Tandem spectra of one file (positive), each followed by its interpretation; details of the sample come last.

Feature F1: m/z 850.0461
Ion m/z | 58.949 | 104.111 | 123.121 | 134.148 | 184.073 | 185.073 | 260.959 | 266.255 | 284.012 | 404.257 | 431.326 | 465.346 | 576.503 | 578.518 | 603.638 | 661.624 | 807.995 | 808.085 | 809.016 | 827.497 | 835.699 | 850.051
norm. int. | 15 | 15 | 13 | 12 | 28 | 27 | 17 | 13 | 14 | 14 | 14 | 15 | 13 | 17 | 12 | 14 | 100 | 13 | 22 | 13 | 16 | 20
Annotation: Mass differences fit C3H6 to 807.995. tR 9.0 min.

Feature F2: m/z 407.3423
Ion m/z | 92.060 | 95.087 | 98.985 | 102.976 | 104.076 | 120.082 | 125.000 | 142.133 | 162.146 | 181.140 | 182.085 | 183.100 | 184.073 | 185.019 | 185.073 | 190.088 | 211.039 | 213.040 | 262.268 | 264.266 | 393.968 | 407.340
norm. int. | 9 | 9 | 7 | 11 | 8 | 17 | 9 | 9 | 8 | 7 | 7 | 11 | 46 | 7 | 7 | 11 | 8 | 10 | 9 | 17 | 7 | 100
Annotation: Small ions: 142.133 C7H16N3+, 120.082 C8H10N+, 95.087 C7H11+. tR 8.8 min.

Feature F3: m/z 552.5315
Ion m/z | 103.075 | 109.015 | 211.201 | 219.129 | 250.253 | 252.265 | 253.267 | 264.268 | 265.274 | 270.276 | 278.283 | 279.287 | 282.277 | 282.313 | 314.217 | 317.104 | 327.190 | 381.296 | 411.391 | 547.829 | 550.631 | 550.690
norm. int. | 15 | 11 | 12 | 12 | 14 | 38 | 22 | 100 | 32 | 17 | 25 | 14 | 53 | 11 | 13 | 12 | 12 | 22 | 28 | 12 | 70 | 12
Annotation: Probably Cer 35:1;O2, C35H69NO3, as [M+H]+. Some main peaks are unassigned, so the spectrum may be mixed. tR 9.2 min.

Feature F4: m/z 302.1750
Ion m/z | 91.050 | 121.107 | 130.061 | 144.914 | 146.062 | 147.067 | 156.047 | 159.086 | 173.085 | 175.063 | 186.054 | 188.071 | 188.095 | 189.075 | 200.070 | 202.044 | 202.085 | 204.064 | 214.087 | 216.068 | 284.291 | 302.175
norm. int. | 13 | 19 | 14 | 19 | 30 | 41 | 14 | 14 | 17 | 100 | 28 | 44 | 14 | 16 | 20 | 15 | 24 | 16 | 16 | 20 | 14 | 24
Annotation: Ion C18H24NO3+, likely [M+H]+ of C18H23NO3; structure open. Some main peaks are unassigned, so the spectrum may be mixed. tR 10.2 min.

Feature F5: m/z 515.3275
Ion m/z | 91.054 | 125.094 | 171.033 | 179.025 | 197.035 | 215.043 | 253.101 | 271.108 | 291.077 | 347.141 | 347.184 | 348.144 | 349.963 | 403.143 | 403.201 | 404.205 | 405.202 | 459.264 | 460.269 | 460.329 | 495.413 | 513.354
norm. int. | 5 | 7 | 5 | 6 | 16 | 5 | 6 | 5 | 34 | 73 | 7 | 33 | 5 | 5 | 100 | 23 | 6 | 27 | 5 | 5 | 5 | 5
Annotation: Ion C31H48O4P+, likely [M+H]+ of C31H47O4P; structure open. (p = 0.85). tR 9.6 min.
Ranked candidates for C31H47O4P [M+H]+: 0.06 CC(=O)CP(=O)(Oc1ccc(C(C)(C)C)cc1C(C)(C)C)Oc1ccc(C(C)(C)C)cc1C(C)(C)C (in silico); 0.06 CC(C)(C)c1cc2c(c(C(C)(C)C)c1)OP(=O)(O)Oc1c(cc(C(C)(C)C)cc1C(C)(C)C)CCC2; 0.88 not listed
Assigned peaks: m/z 91.054 C7H7+; m/z 197.035 C9H10O3P+; m/z 271.108 C13H20O4P+; m/z 291.077 C15H16O4P+; m/z 347.141 C19H24O4P+; m/z 403.201 C23H32O4P+; m/z 459.264 C27H40O4P+ (loss of C4H8)

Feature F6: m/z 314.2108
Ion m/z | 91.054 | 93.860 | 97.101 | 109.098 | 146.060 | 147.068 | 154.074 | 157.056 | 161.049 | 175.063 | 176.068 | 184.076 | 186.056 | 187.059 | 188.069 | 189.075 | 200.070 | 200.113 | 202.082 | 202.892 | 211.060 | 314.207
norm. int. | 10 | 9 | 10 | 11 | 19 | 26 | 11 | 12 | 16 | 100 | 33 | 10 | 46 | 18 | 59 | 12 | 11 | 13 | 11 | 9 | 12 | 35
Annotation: Ion C20H28NO2+, likely [M+H]+ of C20H27NO2; structure open. Class: Quinolines and derivatives. (p = 0.84). tR 8.7 min.
Ranked candidates for C20H27NO2 [M+H]+: 0.15 CCCCCCCCC=CCc1[nH]c2ccccc2c(=O)c1O (in silico); 0.04 1-hydroxy-2-[(Z)-undec-4-enyl]quinolin-4-one, CCCCCCC=CCCCc1cc(=O)c2ccccc2n1O; 0.81 not listed
Assigned peaks: m/z 91.054 C7H7+; m/z 97.101 C7H13+; m/z 146.060 C9H8NO+; m/z 184.076 C12H10NO+; m/z 186.056 C11H8NO2+; m/z 188.069 C11H10NO2+; m/z 200.070 C12H10NO2+

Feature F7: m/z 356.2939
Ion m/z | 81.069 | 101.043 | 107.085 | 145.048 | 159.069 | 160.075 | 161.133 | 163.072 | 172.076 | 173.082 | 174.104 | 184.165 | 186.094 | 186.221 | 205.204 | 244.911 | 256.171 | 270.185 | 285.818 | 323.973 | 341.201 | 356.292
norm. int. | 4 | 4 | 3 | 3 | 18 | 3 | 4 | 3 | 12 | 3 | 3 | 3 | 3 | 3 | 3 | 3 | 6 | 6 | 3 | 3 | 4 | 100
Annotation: Best ion formula, uncertain: C24H38NO+. A better scan would help confirm this. tR 8.7 min.

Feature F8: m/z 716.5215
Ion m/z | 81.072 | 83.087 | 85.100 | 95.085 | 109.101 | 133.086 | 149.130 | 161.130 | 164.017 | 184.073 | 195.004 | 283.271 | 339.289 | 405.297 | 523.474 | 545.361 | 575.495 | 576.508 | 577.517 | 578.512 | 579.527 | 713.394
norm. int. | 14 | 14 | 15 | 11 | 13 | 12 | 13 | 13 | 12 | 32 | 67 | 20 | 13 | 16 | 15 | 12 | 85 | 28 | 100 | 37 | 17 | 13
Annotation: Best ion formula, uncertain: C39H75NO8P+. Class: Glycerophospholipids. (p = 0.81). tR 8.7 min.
Assigned peaks: m/z 85.100 C6H13+; m/z 95.085 C7H11+; m/z 109.101 C8H13+; m/z 184.073 C5H15NO4P+; m/z 339.289 C21H39O3+; m/z 405.297 C25H41O4+; m/z 523.474 C33H63O4+; m/z 545.361 C29H54O7P+; m/z 576.508 C33H71NO4P+; m/z 577.517 C37H69O4+; m/z 578.512 C36H68NO4+

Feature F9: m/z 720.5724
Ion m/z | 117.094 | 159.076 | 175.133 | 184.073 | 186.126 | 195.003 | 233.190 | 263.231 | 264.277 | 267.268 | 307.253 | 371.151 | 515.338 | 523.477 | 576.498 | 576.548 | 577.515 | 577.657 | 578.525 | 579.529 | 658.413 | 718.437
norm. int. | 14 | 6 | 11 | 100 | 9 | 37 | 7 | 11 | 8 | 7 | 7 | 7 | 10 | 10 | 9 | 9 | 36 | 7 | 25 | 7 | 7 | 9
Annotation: Unknown. tR 9.4 min.

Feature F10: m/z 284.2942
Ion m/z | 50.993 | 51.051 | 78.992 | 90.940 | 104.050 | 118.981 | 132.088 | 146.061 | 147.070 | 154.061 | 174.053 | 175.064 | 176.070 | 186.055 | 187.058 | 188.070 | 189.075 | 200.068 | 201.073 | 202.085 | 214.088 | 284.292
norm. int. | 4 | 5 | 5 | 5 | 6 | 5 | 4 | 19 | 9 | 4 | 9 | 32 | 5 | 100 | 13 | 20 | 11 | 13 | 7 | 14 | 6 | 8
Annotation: Best ion formula, uncertain: C18H38NO+. A better scan would help confirm this. Some main peaks are unassigned, so the spectrum may be mixed. tR 9.2 min.

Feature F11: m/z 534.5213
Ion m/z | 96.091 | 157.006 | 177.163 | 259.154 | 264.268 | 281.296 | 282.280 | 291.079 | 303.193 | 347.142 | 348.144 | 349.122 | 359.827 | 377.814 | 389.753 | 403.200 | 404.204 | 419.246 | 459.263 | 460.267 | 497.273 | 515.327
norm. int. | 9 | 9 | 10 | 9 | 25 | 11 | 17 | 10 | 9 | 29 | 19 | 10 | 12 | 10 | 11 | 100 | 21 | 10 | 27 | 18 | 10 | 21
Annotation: Best ion formula, uncertain: C35H68NO2+. A better scan would help confirm this. Some main peaks are unassigned, so the spectrum may be mixed. tR 9.6 min.

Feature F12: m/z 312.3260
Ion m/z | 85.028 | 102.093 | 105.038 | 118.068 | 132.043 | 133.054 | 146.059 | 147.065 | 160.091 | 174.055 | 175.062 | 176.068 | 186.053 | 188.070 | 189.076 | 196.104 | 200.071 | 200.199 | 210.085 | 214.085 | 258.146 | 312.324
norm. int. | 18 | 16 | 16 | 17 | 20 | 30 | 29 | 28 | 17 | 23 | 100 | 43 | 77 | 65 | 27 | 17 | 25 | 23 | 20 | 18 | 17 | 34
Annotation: Best ion formula, uncertain: C20H42NO+. A better scan would help confirm this. Some main peaks are unassigned, so the spectrum may be mixed. tR 9.9 min.

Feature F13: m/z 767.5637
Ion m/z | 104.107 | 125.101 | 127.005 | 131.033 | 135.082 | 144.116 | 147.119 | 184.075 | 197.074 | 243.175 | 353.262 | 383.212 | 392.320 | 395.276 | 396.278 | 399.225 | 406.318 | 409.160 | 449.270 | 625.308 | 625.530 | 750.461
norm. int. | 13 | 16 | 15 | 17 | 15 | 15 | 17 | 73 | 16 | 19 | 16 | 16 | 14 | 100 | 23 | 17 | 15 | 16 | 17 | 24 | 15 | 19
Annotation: Small ions: 104.107 C5H14NO+. tR 9.1 min.

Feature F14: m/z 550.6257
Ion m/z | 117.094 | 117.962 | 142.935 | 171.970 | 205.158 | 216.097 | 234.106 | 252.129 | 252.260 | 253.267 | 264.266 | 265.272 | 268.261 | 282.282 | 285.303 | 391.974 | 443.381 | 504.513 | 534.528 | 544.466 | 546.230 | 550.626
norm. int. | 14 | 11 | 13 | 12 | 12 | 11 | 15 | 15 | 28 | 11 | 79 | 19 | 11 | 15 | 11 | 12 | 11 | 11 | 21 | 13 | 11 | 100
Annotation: Best ion formula, uncertain: C38H80N+. A better scan would help confirm this. Some main peaks are unassigned, so the spectrum may be mixed. tR 9.7 min.

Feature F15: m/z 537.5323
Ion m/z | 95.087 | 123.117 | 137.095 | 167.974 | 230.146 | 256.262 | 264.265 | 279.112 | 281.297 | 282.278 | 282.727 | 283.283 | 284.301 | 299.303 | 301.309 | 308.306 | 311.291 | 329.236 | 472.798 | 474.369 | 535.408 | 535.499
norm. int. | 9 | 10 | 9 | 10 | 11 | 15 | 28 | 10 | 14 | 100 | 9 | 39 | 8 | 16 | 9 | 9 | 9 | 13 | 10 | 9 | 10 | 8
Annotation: Best ion formula, uncertain: C34H69N2O2+. A better scan would help confirm this. (p = 0.73). tR 10.1 min.
Ranked candidates for C34H68N2O2 [M+H]+: 0.24 N-[2-(hexadecanoylamino)ethyl]hexadecanamide, CCCCCCCCCCCCCCCC(=O)NCCNC(=O)CCCCCCCCCCCCCCC; 0.76 not listed
Assigned peaks: m/z 95.087 C7H11+; m/z 123.117 C9H15+; m/z 137.095 C9H13O+; m/z 256.262 C16H34NO+; m/z 281.297 C18H37N2+; m/z 282.278 C18H36NO+; m/z 299.303 C18H39N2O+; m/z 301.309 C19H41O2+

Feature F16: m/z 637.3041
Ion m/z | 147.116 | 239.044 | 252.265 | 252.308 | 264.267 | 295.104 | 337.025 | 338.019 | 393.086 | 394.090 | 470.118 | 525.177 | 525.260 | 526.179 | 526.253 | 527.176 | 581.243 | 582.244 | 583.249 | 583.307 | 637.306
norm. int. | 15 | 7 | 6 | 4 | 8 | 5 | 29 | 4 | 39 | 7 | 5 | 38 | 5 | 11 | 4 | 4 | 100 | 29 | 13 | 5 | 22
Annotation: Best ion formula, uncertain: C33H51O8P2+. (p = 0.58). tR 8.7 min.
Ranked candidates for C33H50O8P2 [M+H]+: 0.47 CC(C)(C)c1ccc(OP2(=O)OCC3(CO2)COP(=O)(Oc2ccc(C(C)(C)C)cc2C(C)(C)C)OC3)c(C(C)(C)C)c1; 0.53 not listed
Assigned peaks: m/z 147.116 C11H15+; m/z 239.044 C4H17O7P2+; m/z 393.086 C15H23O8P2+; m/z 525.177 C25H35O8P2+; m/z 581.243 C29H43O8P2+ (loss of C4H8); m/z 637.306 C33H51O8P2+ (precursor)

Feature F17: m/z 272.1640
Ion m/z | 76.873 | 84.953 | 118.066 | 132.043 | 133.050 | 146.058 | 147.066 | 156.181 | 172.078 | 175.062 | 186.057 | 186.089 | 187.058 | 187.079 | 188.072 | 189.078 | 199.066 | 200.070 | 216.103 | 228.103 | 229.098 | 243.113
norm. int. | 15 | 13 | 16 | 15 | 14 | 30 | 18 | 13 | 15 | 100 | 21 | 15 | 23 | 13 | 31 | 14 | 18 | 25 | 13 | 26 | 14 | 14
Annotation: Ion C17H22NO2+, likely [M+H]+ of C17H21NO2; structure open. Some main peaks are unassigned, so the spectrum may be mixed. tR 9.4 min.

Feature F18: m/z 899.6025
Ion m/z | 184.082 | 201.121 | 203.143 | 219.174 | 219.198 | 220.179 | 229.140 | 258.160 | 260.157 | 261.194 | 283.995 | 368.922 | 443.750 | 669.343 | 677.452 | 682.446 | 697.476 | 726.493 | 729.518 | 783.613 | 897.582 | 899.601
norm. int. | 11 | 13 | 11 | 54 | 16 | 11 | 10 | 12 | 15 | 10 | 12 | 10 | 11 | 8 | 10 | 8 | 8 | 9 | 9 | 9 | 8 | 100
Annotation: Best ion formula, uncertain: C56H83O9+. This ion alone may not settle the call. tR 10.1 min.

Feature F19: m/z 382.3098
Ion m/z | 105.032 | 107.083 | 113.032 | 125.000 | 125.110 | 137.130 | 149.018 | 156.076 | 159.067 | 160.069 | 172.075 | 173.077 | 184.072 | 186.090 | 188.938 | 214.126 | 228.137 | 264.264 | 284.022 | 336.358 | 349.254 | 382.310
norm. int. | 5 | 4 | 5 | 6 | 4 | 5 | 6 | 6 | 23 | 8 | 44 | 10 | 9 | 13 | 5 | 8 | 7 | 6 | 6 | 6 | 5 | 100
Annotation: Ion formula C26H40NO+; adduct and structure open. tR 8.8 min.

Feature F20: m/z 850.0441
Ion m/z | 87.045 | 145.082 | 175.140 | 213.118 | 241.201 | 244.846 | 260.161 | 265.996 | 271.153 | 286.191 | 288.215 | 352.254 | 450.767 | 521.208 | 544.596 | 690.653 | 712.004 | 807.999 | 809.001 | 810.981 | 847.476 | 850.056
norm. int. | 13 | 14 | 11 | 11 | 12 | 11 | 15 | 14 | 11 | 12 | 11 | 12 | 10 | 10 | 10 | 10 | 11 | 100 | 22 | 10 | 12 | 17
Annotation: Mass differences fit C3H6 to 807.999. Small ions: 87.045 C4H7O2+. tR 10.2 min.

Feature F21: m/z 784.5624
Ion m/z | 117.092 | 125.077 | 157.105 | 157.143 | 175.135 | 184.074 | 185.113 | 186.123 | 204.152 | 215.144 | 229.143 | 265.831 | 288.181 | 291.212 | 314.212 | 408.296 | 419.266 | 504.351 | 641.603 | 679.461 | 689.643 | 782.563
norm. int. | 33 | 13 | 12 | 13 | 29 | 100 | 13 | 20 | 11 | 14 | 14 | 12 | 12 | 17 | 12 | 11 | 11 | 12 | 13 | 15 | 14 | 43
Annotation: Small ions: 157.143 C7H17N4+, 117.092 C6H13O2+. tR 9.9 min.

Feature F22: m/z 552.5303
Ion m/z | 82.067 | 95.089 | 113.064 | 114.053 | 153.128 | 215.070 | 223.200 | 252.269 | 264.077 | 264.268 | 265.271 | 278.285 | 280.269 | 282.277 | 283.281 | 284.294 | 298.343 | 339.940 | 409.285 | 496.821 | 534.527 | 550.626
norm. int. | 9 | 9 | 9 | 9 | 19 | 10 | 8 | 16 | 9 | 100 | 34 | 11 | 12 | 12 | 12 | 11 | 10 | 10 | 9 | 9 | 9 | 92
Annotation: Ion C35H70NO3+, likely [M+H]+ of C35H69NO3; structure open. A better scan would help confirm this. (p = 0.72). tR 10.1 min.
Assigned peaks: m/z 153.128 C10H17O+; m/z 252.269 C17H34N+; m/z 264.268 C18H34N+; m/z 278.285 C19H36N+; m/z 282.277 C18H36NO+; m/z 284.294 C18H38NO+; m/z 534.527 C35H68NO2+ (loss of H2O)

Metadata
Study organism: Homo sapiens
Acquired on: maXis
Preparation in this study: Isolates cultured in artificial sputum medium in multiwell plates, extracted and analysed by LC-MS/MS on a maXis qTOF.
Sample: material: culture; medium: artificial sputum medium
Dataset: CF Strains ASM Media
Tags: Cystic Fibrosis, isolates, pathogen
